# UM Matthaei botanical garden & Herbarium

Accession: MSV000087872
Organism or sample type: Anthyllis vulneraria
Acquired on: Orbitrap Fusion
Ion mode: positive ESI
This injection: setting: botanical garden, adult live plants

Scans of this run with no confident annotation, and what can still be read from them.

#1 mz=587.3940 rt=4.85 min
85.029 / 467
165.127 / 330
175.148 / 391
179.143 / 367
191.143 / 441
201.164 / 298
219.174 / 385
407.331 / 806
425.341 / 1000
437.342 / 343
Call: Ion formula probably C35H55O7+. Confidence 0.88.
Assigned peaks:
85.029 C4H5O2+
165.127 C11H17O+
175.148 C13H19+
179.143 C12H19O+
191.143 C13H19O+
201.164 C15H21+
219.174 C15H23O+
407.331 C29H43O+
425.341 C29H45O2+
437.342 C30H45O2+

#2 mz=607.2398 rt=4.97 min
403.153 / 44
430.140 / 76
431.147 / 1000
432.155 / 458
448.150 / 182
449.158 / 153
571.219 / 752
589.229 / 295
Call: Ion formula probably C28H40NaO13+. This scan alone may not settle the call. Some main peaks are unassigned, so the spectrum may be mixed.

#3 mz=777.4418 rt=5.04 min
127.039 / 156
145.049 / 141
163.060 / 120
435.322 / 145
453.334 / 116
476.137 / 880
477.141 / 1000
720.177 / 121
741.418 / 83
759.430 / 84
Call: Ion formula probably C42H65O13+. This scan alone may not settle the call. Confidence 0.75.
Assigned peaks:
127.039 C6H7O3+
163.060 C6H11O5+
477.141 C23H25O11+
759.430 C42H63O12+ loss of H2O

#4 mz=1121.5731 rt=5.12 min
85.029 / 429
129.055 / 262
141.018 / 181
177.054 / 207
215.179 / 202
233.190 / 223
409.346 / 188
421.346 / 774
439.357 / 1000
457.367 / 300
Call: Tentatively CC1OC(OC2C(OC3C(OC4CCC5(C)C(CCC6(C)C5CC=C5C7CC(C)(C)C(O)C(OC8OC(CO)C(O)C(O)C8O)C7(C)CCC56C)C4(C)CO)OC(C(=O)O)C(O)C3O)OC(CO)C(O)C2O)C(O)C(O)C1O or a related isomer (C54H88O24, [M+H]+). Confidence 0.52.
Assigned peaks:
85.029 C4H5O2+
129.055 C6H9O3+
141.018 C6H5O4+
177.054 C10H9O3+
215.179 C16H23+
233.190 C16H25O+
409.346 C29H45O+
421.346 C30H45O+
439.357 C30H47O2+
457.367 C30H49O3+

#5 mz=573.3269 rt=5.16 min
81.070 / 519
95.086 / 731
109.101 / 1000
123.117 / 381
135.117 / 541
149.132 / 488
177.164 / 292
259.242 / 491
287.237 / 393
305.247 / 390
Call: C29H49O11+; most likely C29H48O11 as [M+H]+. No structure assigned. Confidence 0.71.
Assigned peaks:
81.070 C6H9+
95.086 C7H11+
109.101 C8H13+
123.117 C9H15+
135.117 C10H15+
149.132 C11H17+
177.164 C13H21+
259.242 C19H31+
287.237 C20H31O+
305.247 C20H33O2+

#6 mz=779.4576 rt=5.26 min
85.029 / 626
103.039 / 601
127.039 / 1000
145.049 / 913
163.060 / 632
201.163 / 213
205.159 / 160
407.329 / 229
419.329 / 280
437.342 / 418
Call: Ion formula probably C42H67O13+. Confidence 0.79.
Assigned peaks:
85.029 C4H5O2+
103.039 C4H7O3+
127.039 C6H7O3+
163.060 C6H11O5+
201.163 C15H21+
205.159 C14H21O+
437.342 C30H45O2+

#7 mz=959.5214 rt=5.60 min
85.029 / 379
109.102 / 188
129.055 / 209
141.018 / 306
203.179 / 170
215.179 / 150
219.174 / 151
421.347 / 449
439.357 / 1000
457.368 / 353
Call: Tentatively soyasaponin A3, CC1OC(OC2C(OC3C(OC4CCC5(C)C(CCC6(C)C5CC=C5C7CC(C)(C)C(O)C(O)C7(C)CCC56C)C4(C)CO)OC(C(=O)O)C(O)C3O)OC(CO)C(O)C2O)C(O)C(O)C1O or a related isomer (C48H78O19, [M+H]+). Confidence 0.53.
Ranked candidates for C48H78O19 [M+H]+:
CC1OC(OC2C(OC3C(OC4CCC5(C)C(CCC6(C)C5CC=C5C7CC(C)(CO)CC(O)C7(C)CCC56C)C4(C)CO)OC(C(=O)O)C(O)C3O)OC(CO)C(O)C2O)C(O)C(O)C1O (20%)
soyasaponin A3, CC1OC(OC2C(OC3C(OC4CCC5(C)C(CCC6(C)C5CC=C5C7CC(C)(C)C(O)C(O)C7(C)CCC56C)C4(C)CO)OC(C(=O)O)C(O)C3O)OC(CO)C(O)C2O)C(O)C(O)C1O (10%)
none of these (70%)
Assigned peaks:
85.029 C4H5O2+
109.102 C8H13+
129.055 C6H9O3+
141.018 C6H5O4+
203.179 C15H23+
215.179 C16H23+
219.174 C15H23O+
421.347 C30H45O+
439.357 C30H47O2+
457.368 C30H49O3+

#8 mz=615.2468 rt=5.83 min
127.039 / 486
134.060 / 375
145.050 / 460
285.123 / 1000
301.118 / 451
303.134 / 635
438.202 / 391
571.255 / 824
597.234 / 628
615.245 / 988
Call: C33H35N4O8+; most likely C33H34N4O8 as [M+H]+. No structure assigned. Likely class: Tetrapyrroles and derivatives. Confidence 0.84.
Assigned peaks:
127.039 C6H7O3+
134.060 C8H8NO+
285.123 C16H17N2O3+
301.118 C16H17N2O4+
303.134 C16H19N2O4+
438.202 C24H28N3O5+
571.255 C32H35N4O6+ loss of CO2
597.234 C33H33N4O7+ loss of H2O
615.245 precursor

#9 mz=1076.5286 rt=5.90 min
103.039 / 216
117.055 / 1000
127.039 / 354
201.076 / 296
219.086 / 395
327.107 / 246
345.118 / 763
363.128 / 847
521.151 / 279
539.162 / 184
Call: C51H82NO23+; most likely C51H78O23 as [M+NH4]+. No structure assigned. Confidence 0.87.
Assigned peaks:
103.039 C4H7O3+
117.055 C5H9O3+
127.039 C6H7O3+
201.076 C9H13O5+
219.086 C9H15O6+
327.107 C15H19O8+
345.118 C15H21O9+
363.128 C15H23O10+

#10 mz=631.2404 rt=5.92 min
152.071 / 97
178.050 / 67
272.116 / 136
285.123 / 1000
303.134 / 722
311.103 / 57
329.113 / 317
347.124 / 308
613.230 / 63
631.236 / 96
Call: C33H35N4O9+; most likely C33H34N4O9 as [M+H]+. No structure assigned. This scan alone may not settle the call. Confidence 0.73.
Assigned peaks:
152.071 C8H10NO2+
178.050 C9H8NO3+
272.116 C15H16N2O3+•
285.123 C16H17N2O3+
303.134 C16H19N2O4+
311.103 C17H15N2O4+
329.113 C17H17N2O5+
347.124 C17H19N2O6+
613.230 C33H33N4O8+ loss of H2O
631.236 precursor

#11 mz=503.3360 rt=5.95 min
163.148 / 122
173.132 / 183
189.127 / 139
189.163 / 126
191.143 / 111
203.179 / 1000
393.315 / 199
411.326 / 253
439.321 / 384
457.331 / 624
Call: Likely Medicagenic acid, CC1(C)CCC2(C(=O)O)CCC3(C)C(=CCC4C5(C)CC(O)C(O)C(C)(C(=O)O)C5CCC43C)C2C1 or a close isomer (C30H46O6, [M+H]+). Confidence 0.82.
Ranked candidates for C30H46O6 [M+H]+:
Medicagenic acid, CC1(C)CCC2(C(=O)O)CCC3(C)C(=CCC4C5(C)CC(O)C(O)C(C)(C(=O)O)C5CCC43C)C2C1 (42%)
none of these (58%)
Assigned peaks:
163.148 C12H19+
173.132 C13H17+
189.127 C13H17O+
189.163 C14H21+
191.143 C13H19O+
203.179 C15H23+
393.315 C28H41O+
411.326 C28H43O2+ loss of C2H4O4
439.321 C29H43O3+ loss of CH2O2 + H2O
457.331 C29H45O4+ loss of CH2O2

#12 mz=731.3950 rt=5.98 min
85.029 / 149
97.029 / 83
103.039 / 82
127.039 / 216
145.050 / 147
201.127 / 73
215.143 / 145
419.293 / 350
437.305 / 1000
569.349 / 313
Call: Candidate ion formulas, none certain: C38H60NaO12+ (100% of fragment height). Fragments with one fitting formula: 103.039 C4H7O3+, 97.029 C5H5O2+, 85.029 C4H5O2+.

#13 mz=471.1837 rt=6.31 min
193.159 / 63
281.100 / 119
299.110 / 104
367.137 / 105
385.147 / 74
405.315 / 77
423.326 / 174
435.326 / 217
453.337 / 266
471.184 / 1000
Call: Ion formula C20H32NaO11+; adduct and structure open. Likely class: Carboxylic acids and derivatives. This scan alone may not settle the call. Confidence 0.98.
Assigned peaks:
193.159 C13H21O+
281.100 C12H18NaO6+
299.110 C12H20NaO7+
367.137 C16H24NaO8+
385.147 C16H26NaO9+ loss of C4H6O2
471.184 precursor

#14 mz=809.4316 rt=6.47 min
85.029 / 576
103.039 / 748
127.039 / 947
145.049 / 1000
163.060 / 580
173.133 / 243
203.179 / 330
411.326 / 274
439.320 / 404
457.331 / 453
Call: C42H65O15+; most likely C42H64O15 as [M+H]+. No structure assigned. Confidence 0.85.
Assigned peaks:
85.029 C4H5O2+
103.039 C4H7O3+
127.039 C6H7O3+
163.060 C6H11O5+
173.133 C13H17+
203.179 C15H23+
411.326 C28H43O2+
439.320 C29H43O3+
457.331 C29H45O4+

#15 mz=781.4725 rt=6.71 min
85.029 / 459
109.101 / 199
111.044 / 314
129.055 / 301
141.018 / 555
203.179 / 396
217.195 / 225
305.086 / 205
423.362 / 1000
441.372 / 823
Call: C42H69O13+; most likely C42H68O13 as [M+H]+. No structure assigned. Confidence 0.89.
Assigned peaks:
85.029 C4H5O2+
109.101 C8H13+
111.044 C6H7O2+
129.055 C6H9O3+
141.018 C6H5O4+
203.179 C15H23+
217.195 C16H25+
305.086 C12H17O9+
423.362 C30H47O+
441.372 C30H49O2+

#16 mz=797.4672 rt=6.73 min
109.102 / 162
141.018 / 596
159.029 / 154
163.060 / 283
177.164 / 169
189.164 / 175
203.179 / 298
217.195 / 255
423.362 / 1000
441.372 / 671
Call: Tentatively Soyasaponin III, CC1(C)CC(O)C2(C)CCC3(C)C(=CCC4C5(C)CCC(OC6OC(C(=O)O)C(O)C(O)C6OC6OC(CO)C(O)C(O)C6O)C(C)(CO)C5CCC43C)C2C1 or a related isomer (C42H68O14, [M+H]+). Confidence 0.52.
Ranked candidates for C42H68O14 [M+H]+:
Soyasaponin III, CC1(C)CC(O)C2(C)CCC3(C)C(=CCC4C5(C)CCC(OC6OC(C(=O)O)C(O)C(O)C6OC6OC(CO)C(O)C(O)C6O)C(C)(CO)C5CCC43C)C2C1 (29%)
none of these (71%)
Assigned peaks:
109.102 C8H13+
141.018 C6H5O4+
159.029 C6H7O5+
163.060 C6H11O5+
177.164 C13H21+
189.164 C14H21+
203.179 C15H23+
217.195 C16H25+
423.362 C30H47O+
441.372 C30H49O2+

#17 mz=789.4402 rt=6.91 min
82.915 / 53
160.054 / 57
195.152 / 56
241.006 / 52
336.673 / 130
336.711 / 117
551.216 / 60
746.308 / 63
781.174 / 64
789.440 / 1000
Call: Ion formula C41H66NaO13+; adduct and structure open. This scan alone may not settle the call.

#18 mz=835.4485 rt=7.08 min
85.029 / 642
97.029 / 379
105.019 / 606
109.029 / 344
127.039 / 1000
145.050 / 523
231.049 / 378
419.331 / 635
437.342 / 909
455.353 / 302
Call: Ion formula probably C44H67O15+. Another ion of the same compound would help confirm this. Confidence 0.62.
Assigned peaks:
85.029 C4H5O2+
97.029 C5H5O2+
105.019 C3H5O4+
109.029 C6H5O2+
127.039 C6H7O3+
419.331 C30H43O+
437.342 C30H45O2+
455.353 C30H47O3+

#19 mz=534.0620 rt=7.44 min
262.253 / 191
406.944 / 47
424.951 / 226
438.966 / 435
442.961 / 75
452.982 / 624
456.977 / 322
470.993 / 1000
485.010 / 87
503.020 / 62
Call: Reads as inorganic or metal-containing ion. Confidence 0.80.

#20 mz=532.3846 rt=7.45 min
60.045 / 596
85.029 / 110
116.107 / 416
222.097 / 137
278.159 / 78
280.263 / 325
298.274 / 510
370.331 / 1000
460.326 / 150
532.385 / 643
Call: Ion formula probably C28H54NO8+. Confidence 0.81.
Assigned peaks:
60.045 C2H6NO+
85.029 C4H5O2+
116.107 C6H14NO+
222.097 C8H16NO6+
278.159 C12H24NO6+
280.263 C18H34NO+
298.274 C18H36NO2+
370.331 C22H44NO3+
460.326 C24H46NO7+ loss of C4H8O
532.385 precursor

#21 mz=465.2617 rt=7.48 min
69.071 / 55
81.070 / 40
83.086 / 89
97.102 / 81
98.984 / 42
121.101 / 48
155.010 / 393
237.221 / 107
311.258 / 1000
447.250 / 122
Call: A weak lead: LPG 16:1, C22H43O9P, [M+H-H2O]+. Confidence 0.61.
Assigned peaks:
69.071 C5H9+
81.070 C6H9+
83.086 C6H11+
97.102 C7H13+
98.984 H4O4P+
121.101 C9H13+
155.010 C3H8O5P+
237.221 C16H29O+
311.258 C19H35O3+
447.250 C22H40O7P+ loss of H2O

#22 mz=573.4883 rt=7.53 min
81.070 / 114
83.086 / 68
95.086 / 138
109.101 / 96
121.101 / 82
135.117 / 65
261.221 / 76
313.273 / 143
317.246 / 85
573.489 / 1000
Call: Ion formula probably C37H65O4+.
Assigned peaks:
81.070 C6H9+
83.086 C6H11+
95.086 C7H11+
109.101 C8H13+
121.101 C9H13+
135.117 C10H15+
261.221 C18H29O+
313.273 C19H37O3+
573.489 precursor

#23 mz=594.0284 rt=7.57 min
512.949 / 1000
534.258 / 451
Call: Reads as inorganic or metal-containing ion. Confidence 0.80.

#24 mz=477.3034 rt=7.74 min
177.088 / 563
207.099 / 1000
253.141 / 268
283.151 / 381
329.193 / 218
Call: No confident match or formula.

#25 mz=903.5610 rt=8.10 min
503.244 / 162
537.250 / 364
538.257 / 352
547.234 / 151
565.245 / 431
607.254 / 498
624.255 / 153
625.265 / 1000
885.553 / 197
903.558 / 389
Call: Tentatively C=Cc1c(C)c2cc3nc(c4c5nc(cc6[nH]c(cc1[nH]2)c(C)c6CC)C(C)=C5C(=O)OC4(O)C(=O)OC)C(CCC(=O)OCC=C(C)CCCC(C)CCCC(C)CCCC(C)C)C3C or a related isomer (C55H74N4O7, [M+H]+). Confidence 0.61.
Ranked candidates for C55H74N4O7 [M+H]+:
C=Cc1c(C)c2cc3nc(c4c5nc(cc6[nH]c(cc1[nH]2)c(C)c6CC)C(C)=C5C(=O)OC4(O)C(=O)OC)C(CCC(=O)OCC=C(C)CCCC(C)CCCC(C)CCCC(C)C)C3C (61%)
none of these (39%)
Assigned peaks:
537.250 C32H33N4O4+
547.234 C33H31N4O4+
565.245 C33H33N4O5+
607.254 C35H35N4O6+
625.265 C35H37N4O7+
885.553 C55H73N4O6+ loss of H2O
903.558 precursor

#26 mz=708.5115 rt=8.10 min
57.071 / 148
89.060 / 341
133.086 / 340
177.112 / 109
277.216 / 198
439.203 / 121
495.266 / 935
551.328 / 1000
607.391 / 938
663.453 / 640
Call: Losses from the precursor: C2H7N to 663.453. Fragments with one fitting formula: 89.060 C4H9O2+, 57.071 C4H9+. Commonly read as 89.060 (polyethylene glycol unit), though other structures fit.

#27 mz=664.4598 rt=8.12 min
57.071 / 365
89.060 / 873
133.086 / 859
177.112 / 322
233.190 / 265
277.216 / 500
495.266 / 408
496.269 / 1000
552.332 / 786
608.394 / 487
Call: Ion formula probably C34H66NO11+. Confidence 0.79.
Assigned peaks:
57.071 C4H9+
89.060 C4H9O2+
133.086 C6H13O3+
177.112 C8H17O4+
233.190 C16H25O+
277.216 C18H29O2+

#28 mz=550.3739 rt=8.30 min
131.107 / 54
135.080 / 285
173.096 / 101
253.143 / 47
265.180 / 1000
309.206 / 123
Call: Tentatively CCCCOCCOCC(O)COc1ccc(C(C)(C)c2ccc(OCC(O)COCCCC)cc2)cc1 (C31H48O7, [M+NH4]+). Confidence 0.65.
Ranked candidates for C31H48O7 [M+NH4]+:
CCCCOCCOCC(O)COc1ccc(C(C)(C)c2ccc(OCC(O)COCCCC)cc2)cc1 (65%)
CC(C)COCCOCC(O)COc1ccc(C(C)(C)c2ccc(OCC(O)COCC(C)C)cc2)cc1 (in silico) (3%)
none of these (32%)
Assigned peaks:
131.107 C7H15O2+
135.080 C9H11O+
173.096 C12H13O+
253.143 C14H21O4+
265.180 C16H25O3+
309.206 C18H29O4+

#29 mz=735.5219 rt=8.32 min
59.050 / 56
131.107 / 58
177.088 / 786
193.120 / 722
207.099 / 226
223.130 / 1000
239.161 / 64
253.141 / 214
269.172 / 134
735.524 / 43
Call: Ion formula probably C37H76NaO12+. Another ion of the same compound would help confirm this. Confidence 0.53.
Assigned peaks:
59.050 C3H7O+
131.107 C7H15O2+
239.161 C12H24NaO3+
269.172 C13H26NaO4+
735.524 precursor

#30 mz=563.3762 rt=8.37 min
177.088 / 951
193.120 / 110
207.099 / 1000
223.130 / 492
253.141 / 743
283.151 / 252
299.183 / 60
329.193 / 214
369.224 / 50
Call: Candidate ion formulas, none certain: C27H56NaO10+ (96% of fragment height).

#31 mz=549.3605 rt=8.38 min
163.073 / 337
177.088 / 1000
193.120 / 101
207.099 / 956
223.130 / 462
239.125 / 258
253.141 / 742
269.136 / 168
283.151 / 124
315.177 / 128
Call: Not annotated.

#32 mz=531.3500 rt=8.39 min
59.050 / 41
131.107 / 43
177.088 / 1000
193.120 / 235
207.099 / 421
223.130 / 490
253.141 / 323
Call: Candidate ion formulas, none certain: C26H52NaO9+ (97% of fragment height).

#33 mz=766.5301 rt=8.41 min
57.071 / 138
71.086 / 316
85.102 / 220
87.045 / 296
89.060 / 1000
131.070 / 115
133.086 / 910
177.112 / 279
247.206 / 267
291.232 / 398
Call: Tentatively CCCCCCCCCc1ccc(OCCOCCOCCOCCOCCOCCOCCOCCOCCOCCOCCOCCO)cc1 or a related isomer (C39H72O13, [M+NH4]+). Confidence 0.52.
Ranked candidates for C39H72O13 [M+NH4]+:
CCCCCCCCCc1ccc(OCCOCCOCCOCCOCCOCCOCCOCCOCCOCCOCCOCCO)cc1 (33%)
CCCCCCC(C)(C)c1ccc(OCCOCCOCCOCCOCCOCCOCCOCCOCCOCCOCCOCCO)cc1 (4%)
none of these (63%)
Assigned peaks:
57.071 C4H9+
71.086 C5H11+
85.102 C6H13+
87.045 C4H7O2+
89.060 C4H9O2+
131.070 C6H11O3+
133.086 C6H13O3+
177.112 C8H17O4+
247.206 C17H27O+
291.232 C19H31O2+

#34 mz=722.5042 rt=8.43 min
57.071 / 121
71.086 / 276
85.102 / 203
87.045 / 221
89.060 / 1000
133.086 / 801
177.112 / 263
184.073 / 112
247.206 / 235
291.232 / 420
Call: Tentatively CCCCCCCCCc1ccc(OCCOCCOCCOCCOCCOCCOCCOCCOCCOCCOCCO)cc1 or a related isomer (C37H68O12, [M+NH4]+). Likely class: Phenol ethers. Confidence 0.52.
Ranked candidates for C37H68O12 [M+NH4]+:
CCCCCCCCCc1ccc(OCCOCCOCCOCCOCCOCCOCCOCCOCCOCCOCCO)cc1 (37%)
CCCCCCC(C)(C)c1ccc(OCCOCCOCCOCCOCCOCCOCCOCCOCCOCCOCCO)cc1 (11%)
CCC(C)CCC(CC)c1ccc(OCCOCCOCCOCCOCCOCCOCCOCCOCCOCCOCCO)cc1 (6%)
none of these (46%)
Assigned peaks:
57.071 C4H9+
71.086 C5H11+
85.102 C6H13+
87.045 C4H7O2+
89.060 C4H9O2+
133.086 C6H13O3+
177.112 C8H17O4+
184.073 C9H12O4+•
247.206 C17H27O+
291.232 C19H31O2+

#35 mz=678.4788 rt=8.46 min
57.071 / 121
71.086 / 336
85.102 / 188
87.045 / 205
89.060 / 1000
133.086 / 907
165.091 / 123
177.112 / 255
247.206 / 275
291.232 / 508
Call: Tentatively CCCCCCCCCc1ccc(OCCOCCOCCOCCOCCOCCOCCOCCOCCOCCO)cc1 or a related isomer (C35H64O11, [M+NH4]+). Confidence 0.52.
Ranked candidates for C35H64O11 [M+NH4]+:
CCCCCCCCCc1ccc(OCCOCCOCCOCCOCCOCCOCCOCCOCCOCCO)cc1 (18%)
CCCCCCC(C)(C)c1ccc(OCCOCCOCCOCCOCCOCCOCCOCCOCCOCCO)cc1 (14%)
CC(C)CC(C)CC(C)c1ccc(OCCOCCOCCOCCOCCOCCOCCOCCOCCOCCO)cc1 (6%)
none of these (62%)
Assigned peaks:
57.071 C4H9+
71.086 C5H11+
85.102 C6H13+
87.045 C4H7O2+
89.060 C4H9O2+
133.086 C6H13O3+
165.091 C10H13O2+
177.112 C8H17O4+
247.206 C17H27O+
291.232 C19H31O2+
